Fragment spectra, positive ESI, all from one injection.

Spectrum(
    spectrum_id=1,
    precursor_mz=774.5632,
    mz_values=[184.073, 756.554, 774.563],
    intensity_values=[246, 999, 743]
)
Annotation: Probably PC 34:2;O, C42H80NO9P, as [M+H]+. Observed at 4.4 min.
Annotated peaks: 184.073 C5H15NO4P+; 756.554 C42H79NO8P+ (loss of H2O); 774.563 C42H81NO9P+ precursor

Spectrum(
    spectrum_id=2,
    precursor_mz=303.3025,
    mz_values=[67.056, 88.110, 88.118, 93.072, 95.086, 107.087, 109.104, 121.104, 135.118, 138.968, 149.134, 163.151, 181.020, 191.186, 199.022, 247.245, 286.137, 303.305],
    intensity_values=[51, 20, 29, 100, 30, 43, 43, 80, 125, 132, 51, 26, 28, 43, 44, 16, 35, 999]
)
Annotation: Best ion formula, uncertain: C22H39+. This scan alone may not settle the call. Observed at 4.5 min.

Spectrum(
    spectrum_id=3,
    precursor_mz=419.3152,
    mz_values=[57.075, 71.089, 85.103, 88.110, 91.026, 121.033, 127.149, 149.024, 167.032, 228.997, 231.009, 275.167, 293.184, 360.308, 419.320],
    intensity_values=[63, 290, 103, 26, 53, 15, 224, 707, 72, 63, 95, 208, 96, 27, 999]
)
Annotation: Likely formula C26H42O4 ([M+H]+, ion C26H43O4+). This scan alone may not settle the call. Observed at 4.5 min.
Annotated peaks: 127.149 C9H19+; 149.024 C8H5O3+; 275.167 C17H23O3+; 419.320 C26H43O4+ precursor
Possible structures for C26H42O4 [M+H]+ (probability): 0.15 Diisononyl phthalate, CC(C)CCCCCCOC(=O)c1ccccc1C(=O)OCCCCCCC(C)C; 0.12 2-(15-methylheptadecoxycarbonyl)benzoic acid, CCC(C)CCCCCCCCCCCCCCOC(=O)c1ccccc1C(=O)O; 0.10 bis(4,6-dimethylheptyl) benzene-1,2-dicarboxylate, CC(C)CC(C)CCCOC(=O)c1ccccc1C(=O)OCCCC(C)CC(C)C; 0.09 2-(16-methylheptadecoxycarbonyl)benzoic acid, CC(C)CCCCCCCCCCCCCCCOC(=O)c1ccccc1C(=O)O; 0.04 Octyl decyl phthalate, CCCCCCCCCCOC(=O)c1ccccc1C(=O)OCCCCCCCC; 0.50 something else

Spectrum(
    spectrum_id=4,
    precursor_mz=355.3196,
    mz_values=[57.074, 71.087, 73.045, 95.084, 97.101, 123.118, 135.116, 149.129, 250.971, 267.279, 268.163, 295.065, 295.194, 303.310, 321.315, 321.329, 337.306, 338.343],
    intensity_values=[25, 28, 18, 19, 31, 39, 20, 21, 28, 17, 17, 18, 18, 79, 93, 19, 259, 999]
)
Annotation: Composition C22H43O3+; not identified further. This ion alone may not settle the call. Some main peaks are unassigned, so the spectrum may be mixed. Observed at 4.7 min.

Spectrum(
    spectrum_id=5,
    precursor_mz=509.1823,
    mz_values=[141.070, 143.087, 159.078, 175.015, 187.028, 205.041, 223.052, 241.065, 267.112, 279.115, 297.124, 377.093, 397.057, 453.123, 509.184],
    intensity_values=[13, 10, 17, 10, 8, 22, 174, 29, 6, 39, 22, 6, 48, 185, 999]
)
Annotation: Likely metal adduct ion. Observed at 4.7 min.

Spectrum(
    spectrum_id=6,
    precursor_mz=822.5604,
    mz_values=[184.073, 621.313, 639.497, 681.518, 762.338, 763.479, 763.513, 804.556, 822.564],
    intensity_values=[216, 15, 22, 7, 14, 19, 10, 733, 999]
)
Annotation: Probably PC 38:6;O, C46H80NO9P, as [M+H]+. Observed at 4.7 min.
Annotated peaks: 184.073 C5H15NO4P+; 804.556 C46H79NO8P+ (loss of H2O); 822.564 C46H81NO9P+ precursor

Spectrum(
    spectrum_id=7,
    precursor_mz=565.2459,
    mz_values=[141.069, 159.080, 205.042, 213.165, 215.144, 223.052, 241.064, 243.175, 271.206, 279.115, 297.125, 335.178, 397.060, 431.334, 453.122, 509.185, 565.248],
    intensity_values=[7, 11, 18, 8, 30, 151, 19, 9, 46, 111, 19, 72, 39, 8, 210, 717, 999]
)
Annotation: Best ion formula, uncertain: C29H43O7P2+. Observed at 4.7 min.
Annotated peaks: 215.144 C15H19O+; 223.052 C11H12O3P+; 271.206 C19H27O+; 279.115 C15H20O3P+; 397.060 C17H19O7P2+; 453.122 C21H27O7P2+; 509.185 C25H35O7P2+ (loss of C4H8); 565.248 C29H43O7P2+ precursor

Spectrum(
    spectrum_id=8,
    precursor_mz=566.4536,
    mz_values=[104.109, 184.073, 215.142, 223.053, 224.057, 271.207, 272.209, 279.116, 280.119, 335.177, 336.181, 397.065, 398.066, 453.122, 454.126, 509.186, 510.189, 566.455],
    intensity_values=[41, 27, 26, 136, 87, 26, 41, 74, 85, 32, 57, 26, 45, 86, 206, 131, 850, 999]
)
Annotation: Best ion formula, uncertain: C30H65NO6P+. Observed at 4.7 min.

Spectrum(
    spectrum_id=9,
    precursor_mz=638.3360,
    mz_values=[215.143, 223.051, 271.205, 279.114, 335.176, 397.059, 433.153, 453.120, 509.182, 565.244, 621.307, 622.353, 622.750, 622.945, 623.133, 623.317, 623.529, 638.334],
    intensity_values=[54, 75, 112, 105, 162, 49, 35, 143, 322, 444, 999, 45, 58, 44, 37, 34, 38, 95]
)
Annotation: Best ion formula, uncertain: C33H54NO7P2+. This ion alone may not settle the call. Observed at 4.7 min.

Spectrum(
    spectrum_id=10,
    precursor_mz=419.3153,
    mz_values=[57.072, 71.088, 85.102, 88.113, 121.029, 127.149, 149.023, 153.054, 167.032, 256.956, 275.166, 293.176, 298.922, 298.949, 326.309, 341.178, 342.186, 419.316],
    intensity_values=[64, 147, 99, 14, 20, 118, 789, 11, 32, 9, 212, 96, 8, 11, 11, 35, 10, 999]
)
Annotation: Likely Diisononyl phthalate, CC(C)CCCCCCOC(=O)c1ccccc1C(=O)OCCCCCCC(C)C or a close isomer (C26H42O4, [M+H]+). Observed at 4.9 min.
Annotated peaks: 85.102 C6H13+; 127.149 C9H19+; 149.023 C8H5O3+; 275.166 C17H23O3+; 293.176 C17H25O4+; 419.316 C26H43O4+ precursor
Possible structures for C26H42O4 [M+H]+ (probability): 0.76 Diisononyl phthalate, CC(C)CCCCCCOC(=O)c1ccccc1C(=O)OCCCCCCC(C)C; 0.08 Bis(3,5,5-trimethylhexyl) phthalate, CC(CCOC(=O)c1ccccc1C(=O)OCCC(C)CC(C)(C)C)CC(C)(C)C; 0.16 something else

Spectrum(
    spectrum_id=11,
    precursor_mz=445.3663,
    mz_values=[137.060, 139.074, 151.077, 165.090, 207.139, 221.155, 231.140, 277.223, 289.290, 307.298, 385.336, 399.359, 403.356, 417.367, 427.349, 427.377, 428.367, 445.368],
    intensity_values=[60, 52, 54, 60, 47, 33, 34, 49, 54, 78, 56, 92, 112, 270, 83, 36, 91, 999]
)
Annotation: Composition C29H49O3+; not identified further. This scan alone may not settle the call. Observed at 4.9 min.

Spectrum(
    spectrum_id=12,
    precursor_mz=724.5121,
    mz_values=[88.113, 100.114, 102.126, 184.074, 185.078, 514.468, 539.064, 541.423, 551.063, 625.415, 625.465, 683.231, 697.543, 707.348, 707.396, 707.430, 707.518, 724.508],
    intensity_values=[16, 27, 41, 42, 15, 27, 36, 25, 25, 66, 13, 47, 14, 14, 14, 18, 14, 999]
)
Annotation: Small ions: 88.113 C5H14N+. No formula scored well. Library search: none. Observed at 5.0 min.

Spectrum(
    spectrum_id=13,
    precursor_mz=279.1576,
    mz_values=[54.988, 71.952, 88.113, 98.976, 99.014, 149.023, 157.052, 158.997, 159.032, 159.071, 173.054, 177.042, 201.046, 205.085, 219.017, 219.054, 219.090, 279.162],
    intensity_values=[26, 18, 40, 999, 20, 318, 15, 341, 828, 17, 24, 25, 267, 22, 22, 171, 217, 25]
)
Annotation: Likely calcium adduct ion: CaC10H27N2O4+. Observed at 5.0 min.

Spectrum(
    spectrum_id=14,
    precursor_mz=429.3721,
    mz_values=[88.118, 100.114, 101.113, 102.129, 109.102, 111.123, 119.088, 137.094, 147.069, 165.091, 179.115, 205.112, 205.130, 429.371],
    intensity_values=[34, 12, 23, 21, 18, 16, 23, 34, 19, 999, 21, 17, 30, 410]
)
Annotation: Composition C29H49O2+; not identified further. This scan alone may not settle the call. Observed at 5.1 min.
Annotated peaks: 165.091 C10H13O2+; 429.371 C29H49O2+ precursor
Possible structures for C29H48O2 [M+H]+ (probability): 0.21 Cc1c(C)c2c(c(C)c1O)CCC(C)(C=CCC(C)CCCC(C)CCCC(C)C)O2; 0.79 something else

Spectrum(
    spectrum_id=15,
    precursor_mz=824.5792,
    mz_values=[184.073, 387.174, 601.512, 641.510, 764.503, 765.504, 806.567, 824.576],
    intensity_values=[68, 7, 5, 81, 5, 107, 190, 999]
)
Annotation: A weak lead: PC 38:5;O, C46H82NO9P, [M+H]+. Observed at 5.1 min.
Annotated peaks: 184.073 C5H15NO4P+; 765.504 C43H74O9P+ (loss of C3H9N); 806.567 C46H81NO8P+ (loss of H2O); 824.576 C46H83NO9P+ precursor

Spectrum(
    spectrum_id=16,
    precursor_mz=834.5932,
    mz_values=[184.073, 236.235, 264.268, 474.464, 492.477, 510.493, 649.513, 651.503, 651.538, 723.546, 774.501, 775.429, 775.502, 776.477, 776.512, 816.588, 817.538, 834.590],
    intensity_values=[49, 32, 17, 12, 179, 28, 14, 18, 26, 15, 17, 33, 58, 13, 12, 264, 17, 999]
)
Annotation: A weak lead: Hex2Cer 32:1;O2, C44H83NO13, [M+H]+. Observed at 5.2 min.
Annotated peaks: 184.073 C9H12O4+•; 264.268 C18H34N+; 492.477 C32H62NO2+; 510.493 C32H64NO3+; 651.503 C35H71O10+; 723.546 C42H75O9+; 776.512 C40H74NO13+ (loss of C4H10); 816.588 C44H82NO12+ (loss of H2O); 834.590 C44H84NO13+ precursor

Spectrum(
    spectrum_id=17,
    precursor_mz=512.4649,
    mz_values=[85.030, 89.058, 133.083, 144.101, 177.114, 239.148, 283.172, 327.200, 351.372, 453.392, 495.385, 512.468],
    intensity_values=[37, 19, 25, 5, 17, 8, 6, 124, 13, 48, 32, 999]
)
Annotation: Best ion formula, uncertain: C31H62NO4+. Observed at 5.2 min.

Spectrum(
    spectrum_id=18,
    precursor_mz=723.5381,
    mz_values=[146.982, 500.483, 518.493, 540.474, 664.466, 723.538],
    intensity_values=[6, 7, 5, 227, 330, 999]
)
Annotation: A weak lead: SM 34:2;O2, C39H77N2O6P, [M+Na]+. Observed at 5.2 min.
Annotated peaks: 664.466 C36H68NNaO6P+ (loss of C3H9N); 723.538 C39H77N2NaO6P+ precursor

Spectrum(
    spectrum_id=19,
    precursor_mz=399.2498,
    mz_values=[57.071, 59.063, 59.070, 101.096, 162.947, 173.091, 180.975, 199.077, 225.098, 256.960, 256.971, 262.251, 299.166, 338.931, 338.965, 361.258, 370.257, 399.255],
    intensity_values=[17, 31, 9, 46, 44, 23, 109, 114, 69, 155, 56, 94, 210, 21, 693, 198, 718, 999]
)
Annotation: Best ion formula, uncertain: C18H40O7P+. This scan alone may not settle the call. Some main peaks are unassigned, so the spectrum may be mixed. Observed at 5.2 min.

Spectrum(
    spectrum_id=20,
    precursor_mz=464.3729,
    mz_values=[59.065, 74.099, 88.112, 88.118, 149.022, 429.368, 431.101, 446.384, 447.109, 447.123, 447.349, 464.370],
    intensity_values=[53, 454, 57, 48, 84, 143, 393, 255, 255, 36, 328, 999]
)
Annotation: Precursor loses NH3 to 447.349. Small ions: 88.112 C5H14N+. No formula scored well. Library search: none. Observed at 5.2 min.

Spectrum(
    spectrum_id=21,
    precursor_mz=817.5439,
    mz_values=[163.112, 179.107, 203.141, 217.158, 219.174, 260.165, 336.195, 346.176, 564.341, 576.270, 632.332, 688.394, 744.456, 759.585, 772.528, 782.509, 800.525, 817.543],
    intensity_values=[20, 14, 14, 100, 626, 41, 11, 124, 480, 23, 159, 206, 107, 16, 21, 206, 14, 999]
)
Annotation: Likely formula C48H69N3O7 ([M+NH4]+, ion C48H73N4O7+). Likely class: Benzene and substituted derivatives. Observed at 5.3 min.
Annotated peaks: 219.174 C15H23O+; 260.165 C16H22NO2+; 346.176 C18H24N3O4+; 564.341 C33H46N3O5+; 632.332 C36H46N3O7+; 688.394 C40H54N3O7+; 744.456 C44H62N3O7+ (loss of C4H11N); 782.509 C48H68N3O6+ (loss of H2O + NH3); 817.543 C48H73N4O7+ precursor
Possible structures for C48H69N3O7 [M+NH4]+ (probability): 0.12 CC(C)(C)c1cc(Cn2c(=O)n(Cc3cc(C(C)(C)C)c(O)c(C(C)(C)C)c3)c(=O)n(C(O)c3cc(C(C)(C)C)c(O)c(C(C)(C)C)c3)c2=O)cc(C(C)(C)C)c1O (in silico); 0.04 CC(C)(C)c1cc(Cn2c(=O)n(Cc3cc(C(C)(C)C)c(O)c(C(C)(C)C)c3)c(=O)n(Cc3cc(C(C)(C)C)c(O)c(C(C)(C)CO)c3)c2=O)cc(C(C)(C)C)c1O (in silico); 0.84 something else

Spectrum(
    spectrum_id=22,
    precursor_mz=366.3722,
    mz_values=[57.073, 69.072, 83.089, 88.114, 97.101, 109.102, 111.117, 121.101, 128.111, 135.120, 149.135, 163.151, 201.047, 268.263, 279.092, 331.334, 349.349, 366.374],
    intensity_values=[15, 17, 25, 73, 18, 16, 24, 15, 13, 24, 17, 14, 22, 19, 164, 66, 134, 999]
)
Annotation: Precursor loses NH3 to 349.349. Small ions: 121.101 C9H13+, 111.117 C8H15+, 109.102 C8H13+, 97.101 C7H13+. No formula scored well. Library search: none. Observed at 5.4 min.

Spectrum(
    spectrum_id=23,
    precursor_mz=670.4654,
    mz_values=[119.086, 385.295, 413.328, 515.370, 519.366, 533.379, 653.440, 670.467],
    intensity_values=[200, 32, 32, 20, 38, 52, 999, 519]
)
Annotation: Likely formula C40H60O7 ([M+NH4]+, ion C40H64NO7+). Observed at 5.4 min.
Annotated peaks: 119.086 C9H11+; 653.440 C40H61O7+ (loss of NH3); 670.467 C40H64NO7+ precursor
Possible structures for C40H60O7 [M+NH4]+ (probability): 0.30 CCCCCCCCCCCCCCCCCC(=O)OCC(O)C1OC(c2ccc(C)cc2)OC2COC(c3ccc(C)cc3)OC21; 0.03 CCCCCCCCCCCCCCCCCC(=O)OCC(O)C1OC(c2ccc(C)c(C)c2)OC2COC(c3ccccc3)OC21 (in silico); 0.03 CCCCCCCCCCCCCCCC(=O)OCC(O)C1OC(c2ccc(CC)cc2)OC2COC(c3ccc(CC)cc3)OC21 (in silico); 0.64 something else

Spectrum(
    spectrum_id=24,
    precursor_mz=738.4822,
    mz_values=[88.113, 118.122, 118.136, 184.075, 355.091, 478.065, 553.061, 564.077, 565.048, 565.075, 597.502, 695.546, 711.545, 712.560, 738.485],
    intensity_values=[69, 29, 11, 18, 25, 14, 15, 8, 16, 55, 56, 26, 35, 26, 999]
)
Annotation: Small ions: 118.122 C6H16NO+, 88.113 C5H14N+. No formula scored well. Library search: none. Observed at 5.4 min.

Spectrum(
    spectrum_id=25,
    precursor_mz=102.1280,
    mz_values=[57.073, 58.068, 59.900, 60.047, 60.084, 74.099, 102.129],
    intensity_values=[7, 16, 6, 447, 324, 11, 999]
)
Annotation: Best ion formula, uncertain: C6H16N+. Observed at 5.4 min.

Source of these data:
Species: Rattus norvegicus
Material: plasma
Method: RP LC-QTOF
Data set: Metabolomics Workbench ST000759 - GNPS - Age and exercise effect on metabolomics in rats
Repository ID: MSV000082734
